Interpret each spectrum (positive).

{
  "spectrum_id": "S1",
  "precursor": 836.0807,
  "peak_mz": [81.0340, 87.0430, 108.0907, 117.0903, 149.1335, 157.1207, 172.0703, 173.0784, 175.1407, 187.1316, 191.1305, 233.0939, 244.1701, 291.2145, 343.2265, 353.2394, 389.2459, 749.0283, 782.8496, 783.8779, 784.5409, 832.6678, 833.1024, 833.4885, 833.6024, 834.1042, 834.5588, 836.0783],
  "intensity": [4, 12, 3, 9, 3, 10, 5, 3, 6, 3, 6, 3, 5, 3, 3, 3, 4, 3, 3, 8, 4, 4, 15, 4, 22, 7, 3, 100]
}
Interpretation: Fragments with one fitting formula: 87.0430 C4H7O2+, 81.0340 C5H5O+. Formula: undetermined. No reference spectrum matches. Observed at 9.7 min.

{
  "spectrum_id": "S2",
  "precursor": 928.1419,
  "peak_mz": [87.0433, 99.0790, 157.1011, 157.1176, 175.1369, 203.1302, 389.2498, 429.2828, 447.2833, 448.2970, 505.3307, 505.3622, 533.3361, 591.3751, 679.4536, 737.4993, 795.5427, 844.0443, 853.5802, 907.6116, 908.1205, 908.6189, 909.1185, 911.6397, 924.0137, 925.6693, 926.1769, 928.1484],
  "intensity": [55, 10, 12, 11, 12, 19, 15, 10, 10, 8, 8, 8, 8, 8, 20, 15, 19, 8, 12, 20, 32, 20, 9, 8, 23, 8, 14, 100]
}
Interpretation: Fragments with one fitting formula: 157.1011 C12H13+, 87.0433 C4H7O2+. Formula: undetermined. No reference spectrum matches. Observed at 9.7 min.

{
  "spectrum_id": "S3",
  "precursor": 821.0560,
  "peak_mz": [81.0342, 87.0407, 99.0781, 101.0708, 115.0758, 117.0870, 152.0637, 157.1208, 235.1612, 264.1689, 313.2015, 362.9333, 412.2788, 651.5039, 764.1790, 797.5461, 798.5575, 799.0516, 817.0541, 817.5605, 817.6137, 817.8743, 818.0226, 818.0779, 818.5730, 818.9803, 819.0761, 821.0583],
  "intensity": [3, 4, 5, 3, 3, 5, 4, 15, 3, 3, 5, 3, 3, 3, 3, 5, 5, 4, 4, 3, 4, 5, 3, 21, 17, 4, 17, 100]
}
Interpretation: Fragments with one fitting formula: 115.0758 C6H11O2+, 101.0708 C4H9N2O+, 81.0342 C5H5O+. Formula: undetermined. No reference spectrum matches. Observed at 9.7 min.

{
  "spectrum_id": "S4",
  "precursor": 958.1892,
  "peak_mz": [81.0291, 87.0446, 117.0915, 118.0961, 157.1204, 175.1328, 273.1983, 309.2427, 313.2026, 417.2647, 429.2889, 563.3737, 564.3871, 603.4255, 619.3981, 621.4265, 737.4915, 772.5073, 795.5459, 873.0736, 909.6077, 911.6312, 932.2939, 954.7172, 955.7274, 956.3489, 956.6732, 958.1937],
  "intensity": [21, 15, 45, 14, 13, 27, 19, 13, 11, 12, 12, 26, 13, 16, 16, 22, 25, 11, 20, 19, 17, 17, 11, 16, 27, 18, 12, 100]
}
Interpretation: Fragments with one fitting formula: 117.0915 C6H13O2+, 87.0446 C4H7O2+. Formula: undetermined. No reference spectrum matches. Observed at 9.7 min.

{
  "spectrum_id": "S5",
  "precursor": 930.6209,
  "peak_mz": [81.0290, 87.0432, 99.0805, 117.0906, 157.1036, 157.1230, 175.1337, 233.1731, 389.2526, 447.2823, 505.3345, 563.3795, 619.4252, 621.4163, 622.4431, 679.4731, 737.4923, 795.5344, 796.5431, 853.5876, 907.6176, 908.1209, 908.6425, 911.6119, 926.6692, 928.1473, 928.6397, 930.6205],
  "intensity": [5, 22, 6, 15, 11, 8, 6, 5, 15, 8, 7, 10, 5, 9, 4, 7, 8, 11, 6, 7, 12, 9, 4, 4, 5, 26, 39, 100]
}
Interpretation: Fragments with one fitting formula: 157.1230 C9H17O2+, 87.0432 C4H7O2+. Formula: undetermined. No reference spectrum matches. Observed at 9.6 min.

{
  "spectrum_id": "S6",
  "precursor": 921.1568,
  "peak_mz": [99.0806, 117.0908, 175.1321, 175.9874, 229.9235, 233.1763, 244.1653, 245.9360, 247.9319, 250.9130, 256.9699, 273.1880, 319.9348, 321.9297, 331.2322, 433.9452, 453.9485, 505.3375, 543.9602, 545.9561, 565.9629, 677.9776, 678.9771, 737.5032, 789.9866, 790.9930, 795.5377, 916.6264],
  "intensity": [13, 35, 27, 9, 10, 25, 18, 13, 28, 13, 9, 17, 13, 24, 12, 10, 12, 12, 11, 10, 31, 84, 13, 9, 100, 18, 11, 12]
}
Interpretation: Fragments with one fitting formula: 99.0806 C6H11O+. Formula: undetermined. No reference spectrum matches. Observed at 9.6 min.

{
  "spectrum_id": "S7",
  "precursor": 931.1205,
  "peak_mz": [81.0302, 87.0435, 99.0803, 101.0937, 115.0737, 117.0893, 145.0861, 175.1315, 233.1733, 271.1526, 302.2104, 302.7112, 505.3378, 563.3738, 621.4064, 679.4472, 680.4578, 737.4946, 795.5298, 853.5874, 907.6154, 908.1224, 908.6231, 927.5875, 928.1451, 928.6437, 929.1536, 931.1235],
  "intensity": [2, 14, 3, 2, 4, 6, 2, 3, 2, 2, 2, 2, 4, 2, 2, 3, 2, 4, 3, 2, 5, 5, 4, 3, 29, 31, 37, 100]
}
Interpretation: Fragments with one fitting formula: 145.0861 C7H13O3+, 87.0435 C4H7O2+. Formula: undetermined. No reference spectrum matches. Observed at 9.7 min.

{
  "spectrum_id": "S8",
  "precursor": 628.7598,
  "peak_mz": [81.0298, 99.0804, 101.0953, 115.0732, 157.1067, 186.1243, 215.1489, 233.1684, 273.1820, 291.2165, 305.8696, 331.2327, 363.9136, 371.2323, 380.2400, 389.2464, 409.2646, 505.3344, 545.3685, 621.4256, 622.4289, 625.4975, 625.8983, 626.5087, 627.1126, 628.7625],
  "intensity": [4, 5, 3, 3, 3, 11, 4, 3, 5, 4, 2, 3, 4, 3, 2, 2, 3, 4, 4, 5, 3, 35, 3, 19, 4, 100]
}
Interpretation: Reads as inorganic or metal-containing ion. This scan alone may not settle the call. Observed at 9.5 min.

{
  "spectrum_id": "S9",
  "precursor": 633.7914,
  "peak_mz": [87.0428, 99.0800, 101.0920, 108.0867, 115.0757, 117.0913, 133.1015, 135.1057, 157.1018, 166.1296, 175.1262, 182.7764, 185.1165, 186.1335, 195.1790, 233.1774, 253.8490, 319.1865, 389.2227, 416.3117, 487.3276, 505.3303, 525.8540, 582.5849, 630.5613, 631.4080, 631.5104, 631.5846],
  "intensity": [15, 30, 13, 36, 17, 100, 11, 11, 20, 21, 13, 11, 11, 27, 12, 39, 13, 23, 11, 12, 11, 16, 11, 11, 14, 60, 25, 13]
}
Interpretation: Fragments with one fitting formula: 157.1018 C12H13+, 133.1015 C10H13+, 117.0913 C6H13O2+, 115.0757 C6H11O2+. Formula: undetermined. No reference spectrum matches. Observed at 9.8 min.

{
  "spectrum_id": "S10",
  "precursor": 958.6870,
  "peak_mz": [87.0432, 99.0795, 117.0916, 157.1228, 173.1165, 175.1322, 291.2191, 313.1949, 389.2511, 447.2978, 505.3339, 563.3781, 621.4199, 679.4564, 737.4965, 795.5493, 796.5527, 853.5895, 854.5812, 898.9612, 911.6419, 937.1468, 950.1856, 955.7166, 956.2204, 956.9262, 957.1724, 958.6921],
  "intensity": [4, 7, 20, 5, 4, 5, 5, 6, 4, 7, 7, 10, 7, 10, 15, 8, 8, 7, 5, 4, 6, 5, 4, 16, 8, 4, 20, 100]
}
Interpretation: Fragments with one fitting formula: 157.1228 C9H17O2+, 117.0916 C6H13O2+, 87.0432 C4H7O2+. Formula: undetermined. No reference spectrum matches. Observed at 9.8 min.

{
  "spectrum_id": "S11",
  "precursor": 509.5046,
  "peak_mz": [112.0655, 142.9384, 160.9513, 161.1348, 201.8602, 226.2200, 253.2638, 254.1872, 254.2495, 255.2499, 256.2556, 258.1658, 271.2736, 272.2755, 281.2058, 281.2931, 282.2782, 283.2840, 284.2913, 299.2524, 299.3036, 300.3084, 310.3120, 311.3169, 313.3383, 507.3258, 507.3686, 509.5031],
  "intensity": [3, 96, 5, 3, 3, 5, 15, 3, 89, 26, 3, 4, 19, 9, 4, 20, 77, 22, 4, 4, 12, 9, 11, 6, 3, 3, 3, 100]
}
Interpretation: Composition C32H65N2O2+; not identified further. This scan alone may not settle the call. Observed at 9.7 min.

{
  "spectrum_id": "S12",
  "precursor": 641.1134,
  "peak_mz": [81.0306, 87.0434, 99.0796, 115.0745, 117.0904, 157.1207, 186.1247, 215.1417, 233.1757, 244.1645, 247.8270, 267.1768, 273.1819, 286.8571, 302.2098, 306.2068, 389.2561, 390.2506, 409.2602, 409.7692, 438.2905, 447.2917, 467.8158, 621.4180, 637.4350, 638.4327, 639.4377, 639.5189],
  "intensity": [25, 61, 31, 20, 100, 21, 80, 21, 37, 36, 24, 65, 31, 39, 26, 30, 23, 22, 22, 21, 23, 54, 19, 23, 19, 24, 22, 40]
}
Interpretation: Tentative composition C30H25O16+. This scan alone may not settle the call. Observed at 9.8 min.

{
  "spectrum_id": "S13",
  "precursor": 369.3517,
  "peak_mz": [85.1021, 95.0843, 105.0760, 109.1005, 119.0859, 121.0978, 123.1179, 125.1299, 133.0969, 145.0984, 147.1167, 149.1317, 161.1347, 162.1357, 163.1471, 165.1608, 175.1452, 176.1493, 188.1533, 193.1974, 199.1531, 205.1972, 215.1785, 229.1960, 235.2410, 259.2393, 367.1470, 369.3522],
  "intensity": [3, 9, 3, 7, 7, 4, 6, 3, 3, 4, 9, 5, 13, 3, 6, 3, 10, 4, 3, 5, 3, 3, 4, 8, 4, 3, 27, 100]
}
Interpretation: Composition C27H45+; not identified further. Observed at 9.6 min.

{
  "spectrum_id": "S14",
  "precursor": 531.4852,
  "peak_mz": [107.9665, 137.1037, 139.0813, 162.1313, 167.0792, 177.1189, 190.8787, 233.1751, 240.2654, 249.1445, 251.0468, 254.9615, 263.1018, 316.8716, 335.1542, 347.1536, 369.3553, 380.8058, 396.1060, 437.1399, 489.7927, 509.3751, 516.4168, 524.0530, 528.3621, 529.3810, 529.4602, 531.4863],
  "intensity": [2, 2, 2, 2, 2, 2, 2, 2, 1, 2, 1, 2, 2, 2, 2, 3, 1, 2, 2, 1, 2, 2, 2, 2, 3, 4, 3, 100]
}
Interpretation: Composition C32H64N2NaO2+; not identified further. Another ion of the same compound would help confirm this. Observed at 9.7 min.

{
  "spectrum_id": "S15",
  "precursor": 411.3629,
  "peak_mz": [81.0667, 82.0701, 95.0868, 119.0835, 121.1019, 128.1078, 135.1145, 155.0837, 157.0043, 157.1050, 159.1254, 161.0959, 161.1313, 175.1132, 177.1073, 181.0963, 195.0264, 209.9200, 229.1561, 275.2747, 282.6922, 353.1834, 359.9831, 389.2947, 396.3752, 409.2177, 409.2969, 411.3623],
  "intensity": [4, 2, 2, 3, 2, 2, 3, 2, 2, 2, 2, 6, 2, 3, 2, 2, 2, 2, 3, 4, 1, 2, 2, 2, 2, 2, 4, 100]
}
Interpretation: Tentative composition C29H47O+. Observed at 9.6 min.

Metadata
Organism: Homo sapiens
MS platform: maXis
Study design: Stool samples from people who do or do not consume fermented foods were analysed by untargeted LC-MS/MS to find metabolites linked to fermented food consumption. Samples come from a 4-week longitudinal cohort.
Sample metadata: material: feces
Dataset: Danone fermentation study
Keywords: fecal, fermentation, fermented foods
